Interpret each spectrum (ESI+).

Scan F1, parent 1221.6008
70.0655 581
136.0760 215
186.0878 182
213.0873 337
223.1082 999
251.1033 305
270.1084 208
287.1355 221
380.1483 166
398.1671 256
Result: Small ions: 136.0760 C8H10NO+, 70.0655 C4H8N+. Formula: undetermined. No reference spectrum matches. RT 3.2 min.

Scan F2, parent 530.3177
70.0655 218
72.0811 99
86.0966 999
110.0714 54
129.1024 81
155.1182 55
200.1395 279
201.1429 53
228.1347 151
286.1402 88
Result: Ion C24H44N5O8+, likely [M+H]+ of C24H43N5O8; structure open. A better scan would help confirm this. RT 3.2 min.

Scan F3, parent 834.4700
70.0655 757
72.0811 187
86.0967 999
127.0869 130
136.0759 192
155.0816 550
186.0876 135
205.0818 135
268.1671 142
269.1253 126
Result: Small ions: 155.0816 C7H11N2O2+, 136.0759 C8H10NO+, 86.0967 C5H12N+, 72.0811 C4H10N+, 70.0655 C4H8N+. Formula: undetermined. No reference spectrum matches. RT 3.2 min.

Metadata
Organism or sample type: Mus musculus
Mass spectrometer: Q Exactive
This injection: method: reverse phase C18, positive ESI, Q Exactive; extract: methanol-water (1:1); material: stomach
Study: ABX 3D Mouse Plates 1-16
